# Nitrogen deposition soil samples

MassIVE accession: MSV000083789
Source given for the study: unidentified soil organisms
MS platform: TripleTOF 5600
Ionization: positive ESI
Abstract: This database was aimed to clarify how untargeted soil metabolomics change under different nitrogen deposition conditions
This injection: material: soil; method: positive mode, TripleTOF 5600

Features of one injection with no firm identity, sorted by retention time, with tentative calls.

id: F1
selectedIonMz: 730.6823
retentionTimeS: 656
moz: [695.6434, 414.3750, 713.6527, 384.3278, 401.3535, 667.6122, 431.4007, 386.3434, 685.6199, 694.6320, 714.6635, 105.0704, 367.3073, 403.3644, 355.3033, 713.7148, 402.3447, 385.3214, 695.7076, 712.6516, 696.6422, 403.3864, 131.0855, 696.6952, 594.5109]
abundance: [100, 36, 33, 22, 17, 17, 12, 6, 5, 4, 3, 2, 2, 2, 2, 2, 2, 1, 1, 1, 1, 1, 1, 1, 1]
Candidate ion formulas, none certain: C46H88N3O3+, score 0.73. If C46H88N3O3+: fragments: 713.6527 C46H85N2O3+, 695.6434 C46H83N2O2+, 685.6199 C44H81N2O3+, 667.6122 C44H79N2O2+, 431.4007 C28H51N2O+, 414.3750 C28H48NO+, 401.3535 C26H45N2O+, 386.3434 C26H44NO+, 384.3278 C26H42NO+. Precursor loses NH3 to 713.6527, H2O + NH3 to 695.6434.

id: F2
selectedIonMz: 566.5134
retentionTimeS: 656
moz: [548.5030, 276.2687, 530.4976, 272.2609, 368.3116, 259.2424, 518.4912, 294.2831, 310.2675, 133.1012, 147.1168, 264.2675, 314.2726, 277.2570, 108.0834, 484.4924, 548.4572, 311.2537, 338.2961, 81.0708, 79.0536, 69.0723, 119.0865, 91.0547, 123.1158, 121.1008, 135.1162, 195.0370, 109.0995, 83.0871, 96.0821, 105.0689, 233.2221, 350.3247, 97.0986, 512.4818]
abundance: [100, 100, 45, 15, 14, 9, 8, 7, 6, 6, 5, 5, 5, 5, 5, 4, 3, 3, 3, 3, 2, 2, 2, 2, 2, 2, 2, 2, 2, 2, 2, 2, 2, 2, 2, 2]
Ion C35H68NO4+, likely [M+H]+ of C35H67NO4; structure open.
Peak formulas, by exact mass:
m/z 133.1012 C10H13+
m/z 147.1168 C11H15+
m/z 259.2424 C19H31+
m/z 264.2675 C18H34N+
m/z 276.2687 C19H34N+
m/z 518.4912 C34H64NO2+ (CH4O2 lost)
m/z 548.5030 C35H66NO3+ (H2O lost)

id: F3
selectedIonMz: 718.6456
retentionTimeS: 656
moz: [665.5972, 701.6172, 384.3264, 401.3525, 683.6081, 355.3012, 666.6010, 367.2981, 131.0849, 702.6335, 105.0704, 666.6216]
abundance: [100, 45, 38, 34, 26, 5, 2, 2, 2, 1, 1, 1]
Ion C44H84N3O4+, likely [M+NH4]+ of C44H80N2O4; structure open.
Peak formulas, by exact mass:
m/z 355.3012 C25H39O+
m/z 384.3264 C26H42NO+
m/z 401.3525 C26H45N2O+
m/z 665.5972 C44H77N2O2+ (2 H2O + NH3 lost)
m/z 683.6081 C44H79N2O3+ (H2O + NH3 lost)
m/z 701.6172 C44H81N2O4+ (NH3 lost)
Ranked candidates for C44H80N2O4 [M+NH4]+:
CCCCCCC(O)CCCCCCCCCCC(=O)NCc1cccc(CNC(=O)CCCCCCCCCCC(O)CCCCCC)c1 30%
CCCCCCC(O)CCCCCCCCCCC(=O)NCc1ccc(CNC(=O)CCCCCCCCCCC(O)CCCCCC)cc1 8%
none of these 62%

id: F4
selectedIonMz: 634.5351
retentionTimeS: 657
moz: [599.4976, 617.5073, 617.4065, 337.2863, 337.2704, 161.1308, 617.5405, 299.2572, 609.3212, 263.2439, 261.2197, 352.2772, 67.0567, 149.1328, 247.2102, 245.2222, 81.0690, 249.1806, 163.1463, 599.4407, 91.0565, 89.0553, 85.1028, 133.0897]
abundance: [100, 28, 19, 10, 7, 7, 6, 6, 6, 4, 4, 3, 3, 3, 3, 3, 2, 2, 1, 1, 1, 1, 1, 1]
Candidate ion formulas, none certain: C34H72N3O7+, score 0.71. The first would be C34H68N2O7 as [M+NH4]+. If C34H72N3O7+: main product ions: 617.5073 C34H69N2O7+, 599.4976 C34H67N2O6+, 337.2863 C20H37N2O2+, 337.2704 C16H37N2O5+, 299.2572 C18H35O3+. Precursor loses NH3 to 617.5073, H2O + NH3 to 599.4976.

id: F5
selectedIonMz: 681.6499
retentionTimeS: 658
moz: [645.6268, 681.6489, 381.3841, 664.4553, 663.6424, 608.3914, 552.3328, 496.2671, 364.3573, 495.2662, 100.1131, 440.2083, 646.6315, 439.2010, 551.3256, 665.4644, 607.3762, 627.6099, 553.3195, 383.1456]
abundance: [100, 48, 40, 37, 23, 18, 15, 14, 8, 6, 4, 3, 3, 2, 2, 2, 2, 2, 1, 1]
Ion C42H85N2O4+, likely [M+H]+ of C42H84N2O4; structure open. A better scan would help confirm this.
Peak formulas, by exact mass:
m/z 100.1131 C6H14N+
m/z 364.3573 C24H46NO+
m/z 381.3841 C24H49N2O+
m/z 645.6268 C42H81N2O2+ (2 H2O lost)
m/z 663.6424 C42H83N2O3+ (H2O lost)
m/z 681.6489 C42H85N2O4+ precursor
Ranked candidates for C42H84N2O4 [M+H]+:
CCCCCCC(O)CCCCCCCCCCC(=O)NCCCCCCNC(=O)CCCCCCCCCCC(O)CCCCCC 19%
CCCCCCCCC(O)CCCCCCCCC(=O)NCCCCCCNC(=O)CCCCCCCCC(O)CCCCCCCC 4%
none of these 77%

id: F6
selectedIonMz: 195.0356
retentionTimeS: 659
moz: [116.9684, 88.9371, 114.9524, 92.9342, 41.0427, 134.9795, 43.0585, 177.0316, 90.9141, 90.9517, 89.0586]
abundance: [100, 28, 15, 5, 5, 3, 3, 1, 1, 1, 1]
Likely inorganic or metal-containing ion.

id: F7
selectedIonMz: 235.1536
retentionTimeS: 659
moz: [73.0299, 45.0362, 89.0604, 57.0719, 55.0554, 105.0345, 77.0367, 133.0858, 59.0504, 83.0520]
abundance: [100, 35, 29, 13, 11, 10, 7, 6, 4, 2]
Composition C11H23O5+; not identified further. A better scan would help confirm this. Much of the strong signal is not assigned to this ion.

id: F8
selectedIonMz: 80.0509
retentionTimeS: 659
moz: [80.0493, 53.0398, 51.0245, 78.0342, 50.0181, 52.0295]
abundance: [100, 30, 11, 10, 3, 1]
Composition C5H6N+; not identified further.

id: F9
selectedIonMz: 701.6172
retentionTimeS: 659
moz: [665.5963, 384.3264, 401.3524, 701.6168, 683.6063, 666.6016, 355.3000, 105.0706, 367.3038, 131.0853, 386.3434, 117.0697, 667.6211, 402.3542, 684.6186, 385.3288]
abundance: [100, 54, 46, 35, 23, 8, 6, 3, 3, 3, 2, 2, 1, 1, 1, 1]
Tentatively CCCCCCC(O)CCCCCCCCCCC(=O)NCc1cccc(CNC(=O)CCCCCCCCCCC(O)CCCCCC)c1 or a related isomer (C44H80N2O4, [M+H]+). Likely class: Fatty Acyls.
Peak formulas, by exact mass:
m/z 355.3000 C25H39O+
m/z 384.3264 C26H42NO+
m/z 401.3524 C26H45N2O+
m/z 665.5963 C44H77N2O2+ (2 H2O lost)
m/z 683.6063 C44H79N2O3+ (H2O lost)
m/z 701.6168 C44H81N2O4+ precursor
Ranked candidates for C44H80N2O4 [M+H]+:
CCCCCCC(O)CCCCCCCCCCC(=O)NCc1cccc(CNC(=O)CCCCCCCCCCC(O)CCCCCC)c1 55%
CCCCCCC(O)CCCCCCCCCCC(=O)NCc1ccc(CNC(=O)CCCCCCCCCCC(O)CCCCCC)cc1 5%
none of these 40%

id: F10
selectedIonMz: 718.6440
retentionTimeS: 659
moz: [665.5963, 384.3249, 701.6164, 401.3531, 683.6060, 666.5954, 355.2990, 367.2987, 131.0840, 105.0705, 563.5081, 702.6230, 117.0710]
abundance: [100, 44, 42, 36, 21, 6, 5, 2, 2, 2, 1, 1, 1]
Ion C44H84N3O4+, likely [M+NH4]+ of C44H80N2O4; structure open.
Peak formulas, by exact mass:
m/z 355.2990 C25H39O+
m/z 401.3531 C26H45N2O+
m/z 665.5963 C44H77N2O2+ (2 H2O + NH3 lost)
m/z 666.5954 C43H76N3O2+ (CH8O2 lost)
m/z 683.6060 C44H79N2O3+ (H2O + NH3 lost)
m/z 701.6164 C44H81N2O4+ (NH3 lost)
Ranked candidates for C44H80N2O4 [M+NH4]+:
CCCCCCC(O)CCCCCCCCCCC(=O)NCc1cccc(CNC(=O)CCCCCCCCCCC(O)CCCCCC)c1 30%
CCCCCCC(O)CCCCCCCCCCC(=O)NCc1ccc(CNC(=O)CCCCCCCCCCC(O)CCCCCC)cc1 8%
none of these 62%

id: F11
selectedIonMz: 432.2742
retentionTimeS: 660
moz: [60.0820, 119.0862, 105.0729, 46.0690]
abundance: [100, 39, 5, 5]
Composition C25H38NO5+; not identified further. Another ion of the same compound would help confirm this.

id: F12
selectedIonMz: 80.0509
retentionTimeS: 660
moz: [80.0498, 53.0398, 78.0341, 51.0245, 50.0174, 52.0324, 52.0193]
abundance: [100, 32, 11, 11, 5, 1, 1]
Composition C5H6N+; not identified further.

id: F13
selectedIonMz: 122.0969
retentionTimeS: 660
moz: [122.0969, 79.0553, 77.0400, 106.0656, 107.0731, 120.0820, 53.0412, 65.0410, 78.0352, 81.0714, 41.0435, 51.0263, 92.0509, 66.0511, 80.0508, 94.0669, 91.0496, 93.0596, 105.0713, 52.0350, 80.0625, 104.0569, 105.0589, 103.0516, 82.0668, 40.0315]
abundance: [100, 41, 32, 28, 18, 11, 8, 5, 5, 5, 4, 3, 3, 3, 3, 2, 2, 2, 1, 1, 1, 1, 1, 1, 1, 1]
Ion C8H12N+, likely [M+H]+ of C8H11N; structure open. A better scan would help confirm this.
Peak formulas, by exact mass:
m/z 79.0553 C6H7+ (C2H5N lost)
m/z 106.0656 C7H8N+ (CH4 lost)
m/z 107.0731 C7H9N+•
m/z 122.0969 C8H12N+ precursor
Ranked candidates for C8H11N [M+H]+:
2,4,6-Trimethylpyridine, Cc1cc(C)nc(C)c1 43%
2,3,6-trimethylpyridine, Cc1ccc(C)c(C)n1 6%
none of these 51%

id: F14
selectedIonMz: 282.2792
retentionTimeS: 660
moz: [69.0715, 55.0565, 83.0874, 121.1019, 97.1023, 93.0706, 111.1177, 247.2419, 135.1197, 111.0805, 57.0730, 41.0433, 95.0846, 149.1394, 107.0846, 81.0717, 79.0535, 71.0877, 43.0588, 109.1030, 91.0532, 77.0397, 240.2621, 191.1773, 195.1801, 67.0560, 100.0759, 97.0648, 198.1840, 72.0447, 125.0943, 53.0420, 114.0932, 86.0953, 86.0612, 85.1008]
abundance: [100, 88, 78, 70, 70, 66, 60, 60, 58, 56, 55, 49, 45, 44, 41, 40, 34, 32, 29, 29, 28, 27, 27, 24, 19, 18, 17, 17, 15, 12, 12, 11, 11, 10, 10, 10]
Precursor loses H2O + NH3 to 247.2419. By mass alone: 111.1177 C8H15+, 97.1023 C7H13+, 86.0612 C4H8NO+, 85.1008 C6H13+, 77.0397 C6H5+, 72.0447 C3H6NO+.

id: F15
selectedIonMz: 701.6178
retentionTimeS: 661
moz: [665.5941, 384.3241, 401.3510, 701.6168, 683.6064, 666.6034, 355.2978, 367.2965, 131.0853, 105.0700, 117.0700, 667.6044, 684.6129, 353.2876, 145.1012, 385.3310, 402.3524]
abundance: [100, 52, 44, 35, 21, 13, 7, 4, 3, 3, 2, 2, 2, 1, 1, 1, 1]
Tentatively CCCCCCC(O)CCCCCCCCCCC(=O)NCc1cccc(CNC(=O)CCCCCCCCCCC(O)CCCCCC)c1 or a related isomer (C44H80N2O4, [M+H]+). Likely class: Fatty Acyls.
Peak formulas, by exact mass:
m/z 401.3510 C26H45N2O+
m/z 665.5941 C44H77N2O2+ (2 H2O lost)
m/z 666.6034 C44H78N2O2+•
m/z 683.6064 C44H79N2O3+ (H2O lost)
m/z 701.6168 C44H81N2O4+ precursor
Ranked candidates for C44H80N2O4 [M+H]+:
CCCCCCC(O)CCCCCCCCCCC(=O)NCc1cccc(CNC(=O)CCCCCCCCCCC(O)CCCCCC)c1 55%
CCCCCCC(O)CCCCCCCCCCC(=O)NCc1ccc(CNC(=O)CCCCCCCCCCC(O)CCCCCC)cc1 5%
none of these 40%
